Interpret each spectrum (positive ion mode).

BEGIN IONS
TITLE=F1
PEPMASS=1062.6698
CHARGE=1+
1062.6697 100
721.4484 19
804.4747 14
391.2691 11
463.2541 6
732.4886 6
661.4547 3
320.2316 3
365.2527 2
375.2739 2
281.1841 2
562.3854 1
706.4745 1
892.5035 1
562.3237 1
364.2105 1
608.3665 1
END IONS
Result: Tentatively Gageostatin A, CCC(C)CCCCCCCC(O)CC(=O)NC(CCC(=O)O)C(=O)NC(CC(C)C)C(=O)NC(CC(C)C)C(=O)NC(C(=O)NC(CC(=O)O)C(=O)NC(CC(C)C)C(=O)NC(CC(C)C)C(=O)O)C(C)C or a related isomer (C52H93N7O14, [M+Na]+). RT = 17.0 min.
Annotated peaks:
- 281.1841 C13H26N2NaO3+
- 320.2316 C16H31N3NaO2+
- 892.5035 C41H71N7NaO13+ (loss of C11H22O)
- 1062.6697 C52H93N7NaO14+ precursor

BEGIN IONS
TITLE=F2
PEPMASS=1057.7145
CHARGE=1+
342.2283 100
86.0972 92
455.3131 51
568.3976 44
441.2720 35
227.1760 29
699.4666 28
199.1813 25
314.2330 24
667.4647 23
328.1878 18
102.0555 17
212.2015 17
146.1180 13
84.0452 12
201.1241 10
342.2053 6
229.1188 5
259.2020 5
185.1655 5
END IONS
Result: Tentatively CC(C)CCCCCCCCC(O)CC(=O)NC(CCC(=O)O)C(=O)NC(CC(C)C)C(=O)NC(CC(C)C)C(=O)NC(C(=O)NC(CC(=O)O)C(=O)NC(CC(C)C)C(=O)NC(CC(C)C)C(=O)O)C(C)C or a related isomer (C52H93N7O14, [M+NH4]+). RT = 17.0 min.
Annotated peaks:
- 84.0452 C4H6NO+
- 86.0972 C5H12N+
- 102.0555 C4H8NO2+
- 146.1180 C7H16NO2+
- 185.1655 C10H21N2O+
- 199.1813 C11H23N2O+
- 201.1241 C9H17N2O3+
- 212.2015 C13H26NO+
- 227.1760 C12H23N2O2+
- 229.1188 C10H17N2O4+
- 259.2020 C13H27N2O3+
- 314.2330 C17H32NO4+
- 328.1878 C15H26N3O5+
- 342.2053 C17H24N7O+
- 342.2283 C18H32NO5+
- 455.3131 C24H43N2O6+

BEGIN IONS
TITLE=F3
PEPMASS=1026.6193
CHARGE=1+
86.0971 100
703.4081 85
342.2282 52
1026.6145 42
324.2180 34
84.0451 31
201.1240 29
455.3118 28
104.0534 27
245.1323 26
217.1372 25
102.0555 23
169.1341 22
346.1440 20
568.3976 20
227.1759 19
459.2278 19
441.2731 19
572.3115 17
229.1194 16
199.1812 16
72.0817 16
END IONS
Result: C50H88N7O13S+; most likely C50H87N7O13S as [M+H]+. No structure assigned. RT = 17.0 min.
Annotated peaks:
- 72.0817 C4H10N+
- 84.0451 C4H6NO+
- 86.0971 C5H12N+
- 102.0555 C4H8NO2+
- 104.0534 C4H10NS+
- 169.1341 C9H17N2O+
- 199.1812 C11H23N2O+
- 201.1240 C9H17N2O3+
- 217.1372 C10H21N2OS+
- 227.1759 C12H23N2O2+
- 229.1194 C10H17N2O4+
- 245.1323 C11H21N2O2S+
- 342.2282 C18H32NO5+
- 346.1440 C14H24N3O5S+
- 441.2731 C21H37N4O6+
- 1026.6145 C50H88N7O13S+ precursor

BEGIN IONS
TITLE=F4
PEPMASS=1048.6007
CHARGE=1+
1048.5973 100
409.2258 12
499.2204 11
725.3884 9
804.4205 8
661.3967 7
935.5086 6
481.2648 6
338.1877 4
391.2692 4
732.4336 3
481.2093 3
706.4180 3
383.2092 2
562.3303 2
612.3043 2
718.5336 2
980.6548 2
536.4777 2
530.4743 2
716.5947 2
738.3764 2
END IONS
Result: C50H87N7NaO13S+; most likely C50H87N7O13S as [M+Na]+. No structure assigned. Another ion of the same compound would help confirm this. RT = 17.0 min

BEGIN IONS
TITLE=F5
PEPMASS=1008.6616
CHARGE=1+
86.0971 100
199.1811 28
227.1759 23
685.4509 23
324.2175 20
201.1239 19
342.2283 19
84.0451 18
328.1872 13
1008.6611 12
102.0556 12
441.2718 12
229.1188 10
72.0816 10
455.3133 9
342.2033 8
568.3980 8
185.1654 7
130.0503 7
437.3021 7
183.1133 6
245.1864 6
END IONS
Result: C51H90N7O13+; most likely C51H89N7O13 as [M+H]+. No structure assigned. Likely class: Peptidomimetics. RT = 17.1 min.
Chance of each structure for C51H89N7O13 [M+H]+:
- Surfactin A, CC(C)CCCCCCCC1CC(=O)NC(CCC(=O)O)C(=O)NC(CC(C)C)C(=O)NC(CC(C)C)C(=O)NC(C(C)C)C(=O)NC(CC(=O)O)C(=O)NC(CC(C)C)C(=O)NC(CC(C)C)C(=O)O1, p=0.30
- CCC(C)CCCCCCC1CC(=O)NC(CCC(=O)O)C(=O)NC(CC(C)C)C(=O)NC(CC(C)C)C(=O)NC(C(C)C)C(=O)NC(CC(=O)O)C(=O)NC(CC(C)C)C(=O)NC(C(C)CC)C(=O)O1, p=0.16
- CCC(C)CCCCCCC1CC(=O)NC(CCC(=O)O)C(=O)NC(CC(C)C)C(=O)NC(CC(C)C)C(=O)NC(C(C)C)C(=O)NC(CC(=O)O)C(=O)NC(CC(C)C)C(=O)NC(CC(C)C)C(=O)O1, p=0.16
- CCC(C)C1NC(=O)C(CC(C)C)NC(=O)C(CC(=O)O)NC(=O)C(C(C)C)NC(=O)C(CC(C)C)NC(=O)C(CC(C)C)NC(=O)C(CCC(=O)O)NC(=O)CC(CCCCCCCC(C)C)OC1=O, p=0.13
- not listed, p=0.25
Annotated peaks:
- 72.0816 C4H10N+
- 84.0451 C4H6NO+
- 86.0971 C5H12N+
- 102.0556 C4H8NO2+
- 130.0503 C5H8NO3+
- 183.1133 C9H15N2O2+
- 185.1654 C10H21N2O+
- 199.1811 C11H23N2O+
- 201.1239 C9H17N2O3+
- 227.1759 C12H23N2O2+
- 229.1188 C10H17N2O4+
- 245.1864 C12H25N2O3+
- 324.2175 C18H30NO4+
- 328.1872 C15H26N3O5+
- 342.2033 C16H28N3O5+
- 342.2283 C18H32NO5+
- 437.3021 C24H41N2O5+
- 1008.6611 C51H90N7O13+ precursor

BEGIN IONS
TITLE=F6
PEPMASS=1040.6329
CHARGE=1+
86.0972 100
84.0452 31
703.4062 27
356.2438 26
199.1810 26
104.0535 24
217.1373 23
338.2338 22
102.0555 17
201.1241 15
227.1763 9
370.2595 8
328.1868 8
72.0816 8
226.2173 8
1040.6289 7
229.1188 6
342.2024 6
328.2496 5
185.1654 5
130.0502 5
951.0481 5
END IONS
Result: Low-mass fragments fit 130.0502 C5H8NO3+, 102.0555 C4H8NO2+, 86.0972 C5H12N+, 84.0452 C4H6NO+. Often a marker: 86.0972 (leucine or isoleucine immonium), 84.0452 (glutamate or glutamine fragment); isomers are possible. Formula: undetermined. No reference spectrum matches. RT = 17.2 min

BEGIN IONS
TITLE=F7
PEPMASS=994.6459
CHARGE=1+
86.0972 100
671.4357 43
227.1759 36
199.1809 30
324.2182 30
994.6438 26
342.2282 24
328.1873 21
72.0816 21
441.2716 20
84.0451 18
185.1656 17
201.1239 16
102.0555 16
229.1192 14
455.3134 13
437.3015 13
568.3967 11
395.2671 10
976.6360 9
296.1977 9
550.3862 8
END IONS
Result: Tentatively CC(C)CCCCCCCC1CC(=O)NC(CCC(=O)O)C(=O)NC(CC(C)C)C(=O)NC(CC(C)C)C(=O)NC(C(C)C)C(=O)NC(CC(=O)O)C(=O)NC(CC(C)C)C(=O)NC(C(C)C)C(=O)O1 or a related isomer (C50H87N7O13, [M+H]+). Likely class: Peptidomimetics. RT = 17.3 min.
Chance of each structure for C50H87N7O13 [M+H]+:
- CC(C)CCCCCCCC1CC(=O)NC(CCC(=O)O)C(=O)NC(CC(C)C)C(=O)NC(CC(C)C)C(=O)NC(C(C)C)C(=O)NC(CC(=O)O)C(=O)NC(CC(C)C)C(=O)NC(C(C)C)C(=O)O1, p=0.33
- CCC(C)CCCCCCC1CC(=O)NC(CCC(=O)O)C(=O)NC(CC(C)C)C(=O)NC(CC(C)C)C(=O)NC(C(C)C)C(=O)NC(CC(=O)O)C(=O)NC(CC(C)C)C(=O)NC(C(C)C)C(=O)O1, p=0.12
- Lipopeptide NO, CC(C)CCCCCCC1CC(=O)NC(CCC(=O)O)C(=O)NC(CC(C)C)C(=O)NC(CC(C)C)C(=O)NC(C(C)C)C(=O)NC(CC(=O)O)C(=O)NC(CC(C)C)C(=O)NC(CC(C)C)C(=O)O1, p=0.05
- not listed, p=0.50
Annotated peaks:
- 72.0816 C4H10N+
- 84.0451 C4H6NO+
- 86.0972 C5H12N+
- 102.0555 C4H8NO2+
- 185.1656 C10H21N2O+
- 199.1809 C11H23N2O+
- 201.1239 C9H17N2O3+
- 227.1759 C12H23N2O2+
- 229.1192 C10H17N2O4+
- 296.1977 C15H26N3O3+
- 324.2182 C18H30NO4+
- 328.1873 C15H26N3O5+
- 342.2282 C18H32NO5+
- 395.2671 C20H35N4O4+
- 550.3862 C30H52N3O6+
- 568.3967 C30H54N3O7+
- 976.6360 C50H86N7O12+ (loss of H2O)
- 994.6438 C50H88N7O13+ precursor

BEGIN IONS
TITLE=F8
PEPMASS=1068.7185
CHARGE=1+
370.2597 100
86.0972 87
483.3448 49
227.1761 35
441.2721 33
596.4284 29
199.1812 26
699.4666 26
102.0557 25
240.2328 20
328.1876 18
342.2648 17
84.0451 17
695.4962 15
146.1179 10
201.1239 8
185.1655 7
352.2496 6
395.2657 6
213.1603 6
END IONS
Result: Low-mass fragments fit 146.1179 C7H16NO2+, 102.0557 C4H8NO2+, 86.0972 C5H12N+, 84.0451 C4H6NO+. Often a marker: 86.0972 (leucine or isoleucine immonium), 84.0451 (glutamate or glutamine fragment); isomers are possible. Formula: undetermined. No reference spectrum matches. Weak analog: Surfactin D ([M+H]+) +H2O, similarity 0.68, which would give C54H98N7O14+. RT = 17.4 min

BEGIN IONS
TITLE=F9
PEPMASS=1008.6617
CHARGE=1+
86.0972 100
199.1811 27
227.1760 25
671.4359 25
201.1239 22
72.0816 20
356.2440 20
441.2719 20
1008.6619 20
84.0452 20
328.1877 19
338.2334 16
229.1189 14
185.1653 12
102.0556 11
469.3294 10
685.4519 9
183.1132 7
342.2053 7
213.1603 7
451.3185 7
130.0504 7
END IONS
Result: C51H90N7O13+; most likely C51H89N7O13 as [M+H]+. No structure assigned. Likely class: Peptidomimetics. RT = 17.5 min.
Chance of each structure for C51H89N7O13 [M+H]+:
- CC(C)CCCCCCCCC1CC(=O)NC(CCC(=O)O)C(=O)NC(CC(C)C)C(=O)NC(CC(C)C)C(=O)NC(C(C)C)C(=O)NC(CC(=O)O)C(=O)NC(CC(C)C)C(=O)NC(C(C)C)C(=O)O1, p=0.27
- CCCCCCCCCCCC1CC(=O)NC(CCC(=O)O)C(=O)NC(CC(C)C)C(=O)NC(CC(C)C)C(=O)NC(C(C)C)C(=O)NC(CC(=O)O)C(=O)NC(CC(C)C)C(=O)NC(C(C)C)C(=O)O1 (in silico), p=0.05
- CCC(C)CCCCCCCC1CC(=O)NC(CCC(=O)O)C(=O)NC(CC(C)C)C(=O)NC(CC(C)C)C(=O)NC(C(C)C)C(=O)NC(CC(=O)O)C(=O)NC(CC(C)C)C(=O)NC(C(C)C)C(=O)O1, p=0.04
- not listed, p=0.64
Annotated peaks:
- 72.0816 C4H10N+
- 84.0452 C4H6NO+
- 86.0972 C5H12N+
- 102.0556 C4H8NO2+
- 130.0504 C5H8NO3+
- 183.1132 C9H15N2O2+
- 185.1653 C10H21N2O+
- 199.1811 C11H23N2O+
- 201.1239 C9H17N2O3+
- 213.1603 C11H21N2O2+
- 227.1760 C12H23N2O2+
- 229.1189 C10H17N2O4+
- 328.1877 C15H26N3O5+
- 338.2334 C19H32NO4+
- 342.2053 C17H24N7O+
- 356.2440 C19H34NO5+
- 1008.6619 C51H90N7O13+ precursor

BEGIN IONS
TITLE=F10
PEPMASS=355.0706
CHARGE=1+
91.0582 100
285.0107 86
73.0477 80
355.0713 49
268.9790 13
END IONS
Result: Reads as siloxane background ion. RT = 17.5 min

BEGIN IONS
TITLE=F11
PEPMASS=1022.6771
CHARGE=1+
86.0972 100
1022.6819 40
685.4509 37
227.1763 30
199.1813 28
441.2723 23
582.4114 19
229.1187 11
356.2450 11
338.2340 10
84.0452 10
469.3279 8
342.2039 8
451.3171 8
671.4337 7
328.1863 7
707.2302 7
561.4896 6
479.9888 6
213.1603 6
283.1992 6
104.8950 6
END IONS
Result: C52H92N7O13+; most likely C52H91N7O13 as [M+H]+. No structure assigned. Likely class: Peptidomimetics. RT = 17.6 min.
Chance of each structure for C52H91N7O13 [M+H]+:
- Surfactin B, CC(C)CCCCCCCCC1CC(=O)NC(CCC(=O)O)C(=O)NC(CC(C)C)C(=O)NC(CC(C)C)C(=O)NC(C(C)C)C(=O)NC(CC(=O)O)C(=O)NC(CC(C)C)C(=O)NC(CC(C)C)C(=O)O1, p=0.30
- CCC(C)CCCCCCCC1CC(=O)NC(CCC(=O)O)C(=O)NC(CC(C)C)C(=O)NC(CC(C)C)C(=O)NC(C(C)C)C(=O)NC(CC(=O)O)C(=O)NC(CC(C)C)C(=O)NC(CC(C)C)C(=O)O1, p=0.17
- CCC(C)C1NC(=O)C(CC(C)C)NC(=O)C(CC(=O)O)NC(=O)C(C(C)C)NC(=O)C(CC(C)C)NC(=O)C(CC(C)C)NC(=O)C(CCC(=O)O)NC(=O)CC(CCCCCCCCC(C)C)OC1=O, p=0.16
- Surfactin, CCCCCCCCCCCC1CC(=O)NC(CCC(=O)O)C(=O)NC(CC(C)C)C(=O)NC(CC(C)C)C(=O)NC(C(C)C)C(=O)NC(CC(=O)O)C(=O)NC(CC(C)C)C(=O)NC(CC(C)C)C(=O)O1, p=0.09
- not listed, p=0.28
Annotated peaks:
- 84.0452 C4H6NO+
- 86.0972 C5H12N+
- 199.1813 C11H23N2O+
- 213.1603 C11H21N2O2+
- 227.1763 C12H23N2O2+
- 229.1187 C10H17N2O4+
- 283.1992 C10H27N4O5+
- 338.2340 C19H32NO4+
- 342.2039 C16H28N3O5+
- 1022.6819 C52H92N7O13+ precursor

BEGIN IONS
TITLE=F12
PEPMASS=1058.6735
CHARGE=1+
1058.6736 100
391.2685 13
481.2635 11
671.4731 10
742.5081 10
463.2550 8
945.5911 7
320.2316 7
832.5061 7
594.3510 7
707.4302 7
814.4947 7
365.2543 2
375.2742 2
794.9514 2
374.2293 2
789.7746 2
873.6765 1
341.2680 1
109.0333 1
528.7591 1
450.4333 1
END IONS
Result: C53H93N7NaO13+; most likely C53H93N7O13 as [M+Na]+. No structure assigned. Likely class: Peptidomimetics. RT = 17.8 min.
Chance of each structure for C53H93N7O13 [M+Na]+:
- Surfactin C, CC(C)CCCCCCCCCC1CC(O)=NC(CCC(=O)O)C(O)=NC(CC(C)C)C(O)=NC(CC(C)C)C(O)=NC(C(C)C)C(O)=NC(CC(=O)O)C(O)=NC(CC(C)C)C(O)=NC(CC(C)C)C(=O)O1, p=0.30
- CC(C)CCCCCCCCCCC1OC(=O)C(CC(C)C)NC(=O)C(CC(C)C)NC(=O)C(CC(=O)O)NC(=O)C(C(C)C)NC(=O)C(CC(C)C)NC(=O)C(CC(C)C)NC(=O)C(CCC(=O)O)NC1=O, p=0.10
- CCCCCCCCCCCCC1CC(=O)NC(CCC(=O)O)C(=O)NC(CC(C)C)C(=O)NC(CC(C)C)C(=O)NC(C(C)C)C(=O)NC(CC(=O)O)C(=O)NC(CC(C)C)C(=O)NC(CC(C)C)C(=O)O1, p=0.10
- CCC(C)CCCCCCCCC1CC(O)=NC(CCC(=O)O)C(O)=NC(CC(C)C)C(O)=NC(CC(C)C)C(O)=NC(C(C)C)C(O)=NC(CC(=O)O)C(O)=NC(CC(C)C)C(O)=NC(CC(C)C)C(=O)O1, p=0.06
- CCC(C)CCCCCCCCC1CC(=O)NC(CCC(=O)O)C(=O)NC(CC(C)C)C(=O)NC(CC(C)C)C(=O)NC(C(C)C)C(=O)NC(CC(=O)O)C(=O)NC(CC(C)C)C(=O)NC(C(C)CC)C(=O)O1, p=0.06
- not listed, p=0.38
Annotated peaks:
- 320.2316 C16H31N3NaO2+
- 375.2742 C19H36N4NaO2+
- 450.4333 C29H56NO2+
- 945.5911 C47H82N6NaO12+ (loss of C6H11NO)
- 1058.6736 C53H93N7NaO13+ precursor

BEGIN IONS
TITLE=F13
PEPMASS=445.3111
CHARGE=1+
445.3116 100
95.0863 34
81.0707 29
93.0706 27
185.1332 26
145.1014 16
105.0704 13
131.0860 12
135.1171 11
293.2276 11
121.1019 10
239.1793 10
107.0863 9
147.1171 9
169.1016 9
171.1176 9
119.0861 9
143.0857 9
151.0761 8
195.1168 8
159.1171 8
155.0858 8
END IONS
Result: Ion formula probably C31H41O2+. RT = 17.9 min.
Annotated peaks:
- 81.0707 C6H9+
- 93.0706 C7H9+
- 95.0863 C7H11+
- 105.0704 C8H9+
- 107.0863 C8H11+
- 119.0861 C9H11+
- 121.1019 C9H13+
- 131.0860 C10H11+
- 135.1171 C10H15+
- 143.0857 C11H11+
- 145.1014 C11H13+
- 147.1171 C11H15+
- 151.0761 C9H11O2+
- 155.0858 C12H11+
- 159.1171 C12H15+
- 169.1016 C13H13+
- 171.1176 C13H15+
- 185.1332 C14H17+
- 195.1168 C15H15+
- 293.2276 C22H29+ (loss of C9H12O2)
- 445.3116 C31H41O2+ precursor

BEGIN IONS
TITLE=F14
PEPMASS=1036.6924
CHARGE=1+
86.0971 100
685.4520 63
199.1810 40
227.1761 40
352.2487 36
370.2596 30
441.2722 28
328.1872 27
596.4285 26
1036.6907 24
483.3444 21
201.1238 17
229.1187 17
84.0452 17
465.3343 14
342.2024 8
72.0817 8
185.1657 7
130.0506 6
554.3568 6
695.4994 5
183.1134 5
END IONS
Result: C53H94N7O13+; most likely C53H93N7O13 as [M+H]+. No structure assigned. Likely class: Peptidomimetics. RT = 18.1 min.
Chance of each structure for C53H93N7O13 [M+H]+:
- Surfactin C, CC(C)CCCCCCCCCC1CC(O)=NC(CCC(=O)O)C(O)=NC(CC(C)C)C(O)=NC(CC(C)C)C(O)=NC(C(C)C)C(O)=NC(CC(=O)O)C(O)=NC(CC(C)C)C(O)=NC(CC(C)C)C(=O)O1, p=0.30
- CCCCCCCCCCCCC1CC(=O)NC(CCC(=O)O)C(=O)NC(CC(C)C)C(=O)NC(CC(C)C)C(=O)NC(C(C)C)C(=O)NC(CC(=O)O)C(=O)NC(CC(C)C)C(=O)NC(CC(C)C)C(=O)O1, p=0.15
- CC(C)CCCCCCCCCCC1OC(=O)C(CC(C)C)NC(=O)C(CC(C)C)NC(=O)C(CC(=O)O)NC(=O)C(C(C)C)NC(=O)C(CC(C)C)NC(=O)C(CC(C)C)NC(=O)C(CCC(=O)O)NC1=O, p=0.07
- CCC(C)CCCCCCCCC1CC(O)=NC(CCC(=O)O)C(O)=NC(CC(C)C)C(O)=NC(CC(C)C)C(O)=NC(C(C)C)C(O)=NC(CC(=O)O)C(O)=NC(CC(C)C)C(O)=NC(CC(C)C)C(=O)O1, p=0.06
- CCC(C)CCCCCCCCC1CC(=O)NC(CCC(=O)O)C(=O)NC(CC(C)C)C(=O)NC(CC(C)C)C(=O)NC(C(C)C)C(=O)NC(CC(=O)O)C(=O)NC(CC(C)C)C(=O)NC(C(C)CC)C(=O)O1, p=0.05
- not listed, p=0.37
Annotated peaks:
- 72.0817 C4H10N+
- 84.0452 C4H6NO+
- 86.0971 C5H12N+
- 130.0506 C5H8NO3+
- 183.1134 C9H15N2O2+
- 185.1657 C10H21N2O+
- 199.1810 C11H23N2O+
- 201.1238 C9H17N2O3+
- 227.1761 C12H23N2O2+
- 229.1187 C10H17N2O4+
- 328.1872 C15H26N3O5+
- 352.2487 C20H34NO4+
- 370.2596 C20H36NO5+
- 483.3444 C26H47N2O6+
- 596.4285 C32H58N3O7+
- 1036.6907 C53H94N7O13+ precursor

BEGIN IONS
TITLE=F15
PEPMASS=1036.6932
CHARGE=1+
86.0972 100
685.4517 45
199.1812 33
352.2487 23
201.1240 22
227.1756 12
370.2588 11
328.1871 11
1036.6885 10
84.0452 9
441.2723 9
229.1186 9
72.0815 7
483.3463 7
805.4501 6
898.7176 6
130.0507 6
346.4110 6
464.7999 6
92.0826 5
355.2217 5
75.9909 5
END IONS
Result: C53H94N7O13+; most likely C53H93N7O13 as [M+H]+. No structure assigned. Likely class: Peptidomimetics. RT = 18.8 min.
Chance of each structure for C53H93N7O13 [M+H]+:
- Surfactin C, CC(C)CCCCCCCCCC1CC(O)=NC(CCC(=O)O)C(O)=NC(CC(C)C)C(O)=NC(CC(C)C)C(O)=NC(C(C)C)C(O)=NC(CC(=O)O)C(O)=NC(CC(C)C)C(O)=NC(CC(C)C)C(=O)O1, p=0.30
- CC(C)CCCCCCCCCCC1OC(=O)C(CC(C)C)NC(=O)C(CC(C)C)NC(=O)C(CC(=O)O)NC(=O)C(C(C)C)NC(=O)C(CC(C)C)NC(=O)C(CC(C)C)NC(=O)C(CCC(=O)O)NC1=O, p=0.10
- CCCCCCCCCCCCC1CC(=O)NC(CCC(=O)O)C(=O)NC(CC(C)C)C(=O)NC(CC(C)C)C(=O)NC(C(C)C)C(=O)NC(CC(=O)O)C(=O)NC(CC(C)C)C(=O)NC(CC(C)C)C(=O)O1, p=0.08
- CCC(C)CCCCCCCCC1CC(=O)NC(CCC(=O)O)C(=O)NC(CC(C)C)C(=O)NC(CC(C)C)C(=O)NC(C(C)C)C(=O)NC(CC(=O)O)C(=O)NC(CC(C)C)C(=O)NC(C(C)CC)C(=O)O1, p=0.04
- CCC(C)CCCCCCCCC1CC(O)=NC(CCC(=O)O)C(O)=NC(CC(C)C)C(O)=NC(CC(C)C)C(O)=NC(C(C)C)C(O)=NC(CC(=O)O)C(O)=NC(CC(C)C)C(O)=NC(CC(C)C)C(=O)O1, p=0.04
- not listed, p=0.44
Annotated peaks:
- 72.0815 C4H10N+
- 84.0452 C4H6NO+
- 86.0972 C5H12N+
- 130.0507 C5H8NO3+
- 199.1812 C11H23N2O+
- 201.1240 C9H17N2O3+
- 227.1756 C12H23N2O2+
- 229.1186 C10H17N2O4+
- 328.1871 C15H26N3O5+
- 352.2487 C20H34NO4+
- 370.2588 C18H34N4O4+•
- 483.3463 C27H43N6O2+
- 805.4501 C42H65N2O13+
- 1036.6885 C53H94N7O13+ precursor

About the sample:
Species: Bacillus amyloliquefaciens
Mass spectrometer: Q Exactive
Study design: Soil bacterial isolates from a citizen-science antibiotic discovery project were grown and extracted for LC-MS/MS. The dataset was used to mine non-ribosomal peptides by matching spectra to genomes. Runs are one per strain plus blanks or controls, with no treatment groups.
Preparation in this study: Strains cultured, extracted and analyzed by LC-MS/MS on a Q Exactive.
Strain: GZYCT-4
Data set: Tiny Earth JGI strains Batch 1
Keywords: Tiny Earth, JGI, Antibiotic Discovery
